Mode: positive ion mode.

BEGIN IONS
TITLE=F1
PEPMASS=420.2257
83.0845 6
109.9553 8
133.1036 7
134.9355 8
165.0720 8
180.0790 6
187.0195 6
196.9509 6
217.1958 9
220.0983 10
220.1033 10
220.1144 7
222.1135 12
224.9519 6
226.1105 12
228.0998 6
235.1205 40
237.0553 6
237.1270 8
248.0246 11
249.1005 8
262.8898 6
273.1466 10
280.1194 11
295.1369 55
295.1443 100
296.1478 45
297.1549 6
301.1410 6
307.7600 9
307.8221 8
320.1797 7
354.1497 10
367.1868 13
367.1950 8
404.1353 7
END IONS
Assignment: Ion formula probably C25H30N3O3+. A better scan would help confirm this. (p = 0.69). It comes off at 6.2 min. CE 15.
Fragment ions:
- 217.1958 C16H25+
- 220.0983 C12H14NO3+
- 222.1135 C12H16NO3+
- 226.1105 C14H14N2O+•
- 235.1205 C13H17NO3+•
- 237.0553 C15H9O3+
- 273.1466 C15H19N3O2+•
- 295.1369 C22H17N+•
- 295.1443 C18H19N2O2+

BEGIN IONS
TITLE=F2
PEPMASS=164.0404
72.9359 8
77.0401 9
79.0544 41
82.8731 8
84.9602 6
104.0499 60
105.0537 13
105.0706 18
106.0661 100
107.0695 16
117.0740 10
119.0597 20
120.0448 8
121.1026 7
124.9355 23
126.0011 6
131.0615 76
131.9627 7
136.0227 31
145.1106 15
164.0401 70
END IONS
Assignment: No confident formula. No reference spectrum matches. It comes off at 3.7 min. CE 15.

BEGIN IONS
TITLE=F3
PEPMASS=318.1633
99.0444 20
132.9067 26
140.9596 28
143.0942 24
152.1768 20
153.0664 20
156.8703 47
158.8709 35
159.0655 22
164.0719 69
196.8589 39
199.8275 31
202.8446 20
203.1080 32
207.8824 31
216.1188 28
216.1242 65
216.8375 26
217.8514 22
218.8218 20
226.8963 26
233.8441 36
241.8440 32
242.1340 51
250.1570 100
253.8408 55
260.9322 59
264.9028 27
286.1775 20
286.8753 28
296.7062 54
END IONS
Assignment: No confident formula. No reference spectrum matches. It comes off at 3.2 min. CE 15.

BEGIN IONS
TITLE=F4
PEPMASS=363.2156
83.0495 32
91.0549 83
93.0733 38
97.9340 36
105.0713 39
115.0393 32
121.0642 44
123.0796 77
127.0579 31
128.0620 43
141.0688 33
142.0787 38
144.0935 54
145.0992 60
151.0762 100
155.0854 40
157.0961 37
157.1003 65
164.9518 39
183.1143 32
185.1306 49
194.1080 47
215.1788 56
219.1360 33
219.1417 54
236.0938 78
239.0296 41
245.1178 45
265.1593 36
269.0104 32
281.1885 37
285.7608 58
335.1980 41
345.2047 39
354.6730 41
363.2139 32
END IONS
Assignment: Ion formula probably C21H31O5+. A better scan would help confirm this. It comes off at 6.8 min. CE 15.

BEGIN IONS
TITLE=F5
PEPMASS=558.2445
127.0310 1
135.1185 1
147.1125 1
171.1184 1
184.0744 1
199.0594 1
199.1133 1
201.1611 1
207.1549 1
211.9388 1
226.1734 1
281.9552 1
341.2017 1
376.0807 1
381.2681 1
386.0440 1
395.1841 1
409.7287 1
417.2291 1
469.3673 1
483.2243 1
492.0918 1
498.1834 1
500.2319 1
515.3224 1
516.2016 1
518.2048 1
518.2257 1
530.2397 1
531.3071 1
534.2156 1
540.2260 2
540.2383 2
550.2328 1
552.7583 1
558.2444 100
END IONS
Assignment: Precursor loses H2O to 540.2383, C3H6 to 516.2016, C2H8NO4P to 417.2291. No confident formula. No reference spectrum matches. It comes off at 6.8 min. CE 15.

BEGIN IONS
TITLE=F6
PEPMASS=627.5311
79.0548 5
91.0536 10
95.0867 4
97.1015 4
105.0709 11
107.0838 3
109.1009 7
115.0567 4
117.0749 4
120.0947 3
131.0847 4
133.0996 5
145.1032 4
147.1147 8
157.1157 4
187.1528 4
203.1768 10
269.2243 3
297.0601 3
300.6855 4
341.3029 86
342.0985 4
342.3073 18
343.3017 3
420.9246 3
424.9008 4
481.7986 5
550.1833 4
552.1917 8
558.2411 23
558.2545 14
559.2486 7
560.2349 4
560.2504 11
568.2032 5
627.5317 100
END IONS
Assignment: No confident formula. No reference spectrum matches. It comes off at 6.7 min. CE 15.

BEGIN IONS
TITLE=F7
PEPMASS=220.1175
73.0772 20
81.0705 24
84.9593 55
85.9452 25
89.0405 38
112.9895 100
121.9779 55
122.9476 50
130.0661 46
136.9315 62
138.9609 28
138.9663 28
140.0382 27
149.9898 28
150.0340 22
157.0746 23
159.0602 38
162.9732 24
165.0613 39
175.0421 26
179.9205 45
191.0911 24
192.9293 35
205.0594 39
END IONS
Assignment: No confident formula. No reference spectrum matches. It comes off at 2.1 min. CE 15.

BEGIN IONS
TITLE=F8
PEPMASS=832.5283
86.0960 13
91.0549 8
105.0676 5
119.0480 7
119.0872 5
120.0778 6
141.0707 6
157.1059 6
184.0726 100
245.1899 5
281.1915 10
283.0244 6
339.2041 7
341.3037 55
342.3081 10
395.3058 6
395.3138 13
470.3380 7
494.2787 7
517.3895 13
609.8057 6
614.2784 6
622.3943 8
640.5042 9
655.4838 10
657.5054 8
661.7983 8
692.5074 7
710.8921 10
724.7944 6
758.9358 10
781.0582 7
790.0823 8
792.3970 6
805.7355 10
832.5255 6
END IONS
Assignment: No confident formula. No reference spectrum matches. The spectrum may be mixed. It comes off at 6.3 min. CE 15.

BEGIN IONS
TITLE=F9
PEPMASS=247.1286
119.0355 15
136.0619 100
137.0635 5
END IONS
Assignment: No confident formula. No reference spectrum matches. It comes off at 2.0 min. CE 15.

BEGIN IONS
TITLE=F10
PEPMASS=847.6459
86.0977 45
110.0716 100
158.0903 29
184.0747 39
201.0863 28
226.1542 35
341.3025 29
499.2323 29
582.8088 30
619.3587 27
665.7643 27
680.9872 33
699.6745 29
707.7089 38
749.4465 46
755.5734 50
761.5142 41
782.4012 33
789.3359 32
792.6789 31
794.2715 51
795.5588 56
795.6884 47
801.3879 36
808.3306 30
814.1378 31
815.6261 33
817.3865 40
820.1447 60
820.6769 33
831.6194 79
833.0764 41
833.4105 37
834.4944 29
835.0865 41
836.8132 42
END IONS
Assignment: Precursor loses CH4O to 815.6261. No confident formula. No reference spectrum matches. The spectrum may be mixed. It comes off at 6.2 min. CE 15.

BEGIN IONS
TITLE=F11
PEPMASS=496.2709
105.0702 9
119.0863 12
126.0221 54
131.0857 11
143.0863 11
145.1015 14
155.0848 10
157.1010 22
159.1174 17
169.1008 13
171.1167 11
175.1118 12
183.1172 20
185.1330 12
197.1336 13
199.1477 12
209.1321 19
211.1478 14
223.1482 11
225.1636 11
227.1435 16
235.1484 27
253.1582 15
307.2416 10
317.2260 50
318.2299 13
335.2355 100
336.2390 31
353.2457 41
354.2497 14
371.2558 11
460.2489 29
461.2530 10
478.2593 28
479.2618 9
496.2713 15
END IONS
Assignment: Composition C26H42NO6S+; not identified further. Likely class: Steroids and steroid derivatives. (p = 1.00). It comes off at 6.8 min. CE 15.
Fragment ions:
- 105.0702 C8H9+
- 119.0863 C9H11+
- 126.0221 C2H8NO3S+
- 131.0857 C10H11+
- 143.0863 C11H11+
- 145.1015 C11H13+
- 157.1010 C12H13+
- 159.1174 C12H15+
- 169.1008 C13H13+
- 171.1167 C13H15+
- 175.1118 C12H15O+
- 183.1172 C14H15+
- 185.1330 C14H17+
- 197.1336 C15H17+
- 199.1477 C15H19+
- 209.1321 C16H17+
- 211.1478 C16H19+
- 223.1482 C17H19+
- 225.1636 C17H21+
- 227.1435 C16H19O+
- 235.1484 C18H19+
- 253.1582 C18H21O+
- 307.2416 C23H31+
- 317.2260 C24H29+
- 496.2713 C26H42NO6S+ (precursor)

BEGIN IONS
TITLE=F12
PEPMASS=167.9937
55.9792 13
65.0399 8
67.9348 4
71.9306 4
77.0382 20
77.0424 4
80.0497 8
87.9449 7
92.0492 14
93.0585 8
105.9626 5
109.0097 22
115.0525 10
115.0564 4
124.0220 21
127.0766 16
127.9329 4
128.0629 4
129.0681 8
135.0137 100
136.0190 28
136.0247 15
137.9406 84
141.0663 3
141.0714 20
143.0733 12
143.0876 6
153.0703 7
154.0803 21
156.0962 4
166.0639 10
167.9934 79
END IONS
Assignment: Composition C7H6NS2+; not identified further. A better scan would help confirm this. It comes off at 6.5 min. CE 15.

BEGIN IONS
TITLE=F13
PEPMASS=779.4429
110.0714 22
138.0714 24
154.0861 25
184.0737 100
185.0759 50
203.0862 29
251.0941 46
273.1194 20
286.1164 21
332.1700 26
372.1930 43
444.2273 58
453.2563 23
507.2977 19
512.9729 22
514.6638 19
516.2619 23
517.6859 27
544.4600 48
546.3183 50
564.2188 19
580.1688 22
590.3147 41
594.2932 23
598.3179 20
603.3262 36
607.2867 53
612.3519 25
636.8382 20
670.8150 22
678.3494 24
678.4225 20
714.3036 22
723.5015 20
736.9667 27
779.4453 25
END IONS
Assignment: No confident formula. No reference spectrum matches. The spectrum may be mixed. It comes off at 5.8 min. CE 15.

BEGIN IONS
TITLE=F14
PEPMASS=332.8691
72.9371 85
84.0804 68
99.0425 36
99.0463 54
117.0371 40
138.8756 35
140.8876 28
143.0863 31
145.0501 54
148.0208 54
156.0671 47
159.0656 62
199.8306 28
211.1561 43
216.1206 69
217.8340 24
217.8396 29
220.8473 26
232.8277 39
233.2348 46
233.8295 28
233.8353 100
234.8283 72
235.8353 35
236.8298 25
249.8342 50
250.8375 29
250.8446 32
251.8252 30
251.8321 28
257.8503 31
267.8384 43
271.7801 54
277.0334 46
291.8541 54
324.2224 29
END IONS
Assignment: No confident formula. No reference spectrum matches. The spectrum may be mixed. It comes off at 3.0 min. CE 15.

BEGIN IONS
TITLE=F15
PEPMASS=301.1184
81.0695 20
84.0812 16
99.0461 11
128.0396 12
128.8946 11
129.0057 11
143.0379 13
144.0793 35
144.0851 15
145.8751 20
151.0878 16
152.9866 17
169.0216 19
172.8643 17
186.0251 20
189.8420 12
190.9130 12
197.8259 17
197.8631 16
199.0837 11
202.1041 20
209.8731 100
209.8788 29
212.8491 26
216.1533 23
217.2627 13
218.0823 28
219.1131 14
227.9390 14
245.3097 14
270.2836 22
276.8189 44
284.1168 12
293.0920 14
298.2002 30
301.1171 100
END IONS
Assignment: No confident formula. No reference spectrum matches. It comes off at 2.3 min. CE 15.

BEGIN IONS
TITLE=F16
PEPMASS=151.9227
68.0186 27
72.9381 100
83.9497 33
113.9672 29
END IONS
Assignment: Likely inorganic or metal-containing ion. A better scan would help confirm this. (p = 0.78). It comes off at 3.7 min. CE 15.

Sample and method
Mass spectrometer: Waters SYNAPT G2-S
